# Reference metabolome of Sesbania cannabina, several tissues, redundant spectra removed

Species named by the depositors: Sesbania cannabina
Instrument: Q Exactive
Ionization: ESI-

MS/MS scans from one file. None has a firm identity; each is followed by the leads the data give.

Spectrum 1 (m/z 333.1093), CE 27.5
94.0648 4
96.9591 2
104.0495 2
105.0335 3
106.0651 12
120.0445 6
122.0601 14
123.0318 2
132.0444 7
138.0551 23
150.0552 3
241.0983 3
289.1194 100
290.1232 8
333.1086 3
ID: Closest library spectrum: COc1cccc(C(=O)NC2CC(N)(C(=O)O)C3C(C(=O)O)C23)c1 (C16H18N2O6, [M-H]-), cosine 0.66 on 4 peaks; too weak to name it. Precursor loses CO2 to 289.1194.

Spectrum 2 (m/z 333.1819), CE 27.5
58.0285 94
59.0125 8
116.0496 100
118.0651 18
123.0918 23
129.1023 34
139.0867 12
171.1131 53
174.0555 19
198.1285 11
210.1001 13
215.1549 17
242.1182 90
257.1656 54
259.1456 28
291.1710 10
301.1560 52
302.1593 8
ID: Precursor loses CH4O to 301.1560, C2H2O to 291.1710, C3H9NO2 to 242.1182.

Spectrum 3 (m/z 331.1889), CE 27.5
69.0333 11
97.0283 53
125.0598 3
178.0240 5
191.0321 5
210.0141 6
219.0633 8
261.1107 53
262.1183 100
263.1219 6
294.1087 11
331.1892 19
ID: Not annotated.

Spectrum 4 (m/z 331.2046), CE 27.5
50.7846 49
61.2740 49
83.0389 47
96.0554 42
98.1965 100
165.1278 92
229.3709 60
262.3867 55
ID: Tentative composition C18H32ClO3-. Much of the strong signal is not assigned to this ion.

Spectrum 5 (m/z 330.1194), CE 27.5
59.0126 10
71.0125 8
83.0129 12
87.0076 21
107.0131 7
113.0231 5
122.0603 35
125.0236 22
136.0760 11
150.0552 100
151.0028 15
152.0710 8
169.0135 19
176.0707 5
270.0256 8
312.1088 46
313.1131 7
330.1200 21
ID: Precursor loses H2O to 312.1088, C6H12O6 to 150.0552.

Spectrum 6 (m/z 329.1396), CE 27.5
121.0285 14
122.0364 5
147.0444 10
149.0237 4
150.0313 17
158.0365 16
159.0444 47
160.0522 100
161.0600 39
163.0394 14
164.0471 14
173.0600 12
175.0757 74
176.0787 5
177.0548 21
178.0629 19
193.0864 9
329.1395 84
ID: Low-mass fragments fit 150.0313 C6H4N3O2-, 122.0364 C5H4N3O-.

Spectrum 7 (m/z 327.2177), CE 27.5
59.0125 5
71.0125 3
97.0646 2
111.0803 9
137.0959 3
169.1225 5 "C10H17O2-"
171.1020 19 "C9H15O3-"
181.1237 2 "C11H17O2-"
185.1181 5 "C10H17O3-"
197.1178 39 "C11H17O3-"
199.1333 6 "C11H19O3-"
209.1172 3
211.1332 7 "C12H19O3-"
221.1170 3
239.1653 10 "C14H23O3-"
291.1969 7 "C18H27O3-"
309.2071 4 "C18H29O4-"
327.2178 100 "C18H31O5- precursor"
ID: Ion C18H31O5-, likely [M-H]- of C18H32O5; structure open. Class: Fatty Acyls.

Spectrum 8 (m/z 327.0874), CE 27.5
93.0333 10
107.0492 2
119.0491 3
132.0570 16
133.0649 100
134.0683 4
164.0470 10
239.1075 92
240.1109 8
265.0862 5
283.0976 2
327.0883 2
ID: Tentative composition C18H15O6-.

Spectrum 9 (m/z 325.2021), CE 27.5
57.0332 11
59.0123 6
69.0332 5
71.0125 6
71.0489 12
87.0439 6
97.0647 8
109.0648 41
169.1225 7
181.1226 7 "C11H17O2-"
197.1177 54 "C11H17O3-"
201.1132 9 "C10H17O4-"
211.1333 38 "C12H19O3-"
235.1334 8 "C14H19O3-"
237.1492 23 "C14H21O3-"
289.1804 18 "C18H25O3-"
307.1918 6 "C18H27O4-"
325.2019 100 "C18H29O5- precursor"
ID: Tentatively the lipid FA 18:3;O3 (C18H30O5, [M-H]-).

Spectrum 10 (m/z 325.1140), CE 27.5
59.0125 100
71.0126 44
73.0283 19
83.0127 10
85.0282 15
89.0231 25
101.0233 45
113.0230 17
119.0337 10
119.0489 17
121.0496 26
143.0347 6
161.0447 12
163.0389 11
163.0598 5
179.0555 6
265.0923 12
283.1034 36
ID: Precursor loses C2H2O to 283.1034, C2H4O2 to 265.0923.

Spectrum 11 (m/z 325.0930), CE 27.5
59.0125 5
71.0125 3
89.0232 2
117.0335 20
119.0492 6
145.0286 100 "C9H5O2-"
146.0319 4
163.0392 9 "C9H7O3-"
187.0394 4
325.0929 4 "C15H17O8- precursor"
ID: Tentative composition C15H17O8-. The call may need more than this one scan.
Ranked candidates for C15H18O8 [M-H]-: O=C(O)C(=Cc1ccccc1)OC1OC(CO)C(O)C(O)C1O 16%; none of these 84%

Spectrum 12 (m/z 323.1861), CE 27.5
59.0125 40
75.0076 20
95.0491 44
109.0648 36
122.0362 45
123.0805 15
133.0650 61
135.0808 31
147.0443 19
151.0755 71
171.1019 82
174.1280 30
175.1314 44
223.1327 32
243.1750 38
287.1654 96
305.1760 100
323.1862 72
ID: Precursor loses H2O to 305.1760, 2 H2O to 287.1654. Low-mass fragments fit 122.0362 C5H4N3O-.

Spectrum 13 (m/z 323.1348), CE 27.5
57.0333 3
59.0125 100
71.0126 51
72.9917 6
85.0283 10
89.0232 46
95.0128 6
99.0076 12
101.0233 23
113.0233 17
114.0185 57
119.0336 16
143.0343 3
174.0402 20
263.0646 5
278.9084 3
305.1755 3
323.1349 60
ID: Tentative composition C13H23O9-. The call may need more than this one scan.

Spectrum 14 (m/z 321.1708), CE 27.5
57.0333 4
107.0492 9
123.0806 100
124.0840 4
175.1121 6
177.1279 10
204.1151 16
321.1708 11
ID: Tentative composition C18H25O5-.

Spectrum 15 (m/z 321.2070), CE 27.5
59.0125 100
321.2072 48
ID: Ion C19H29O4-, likely [M-H]- of C19H30O4; structure open.
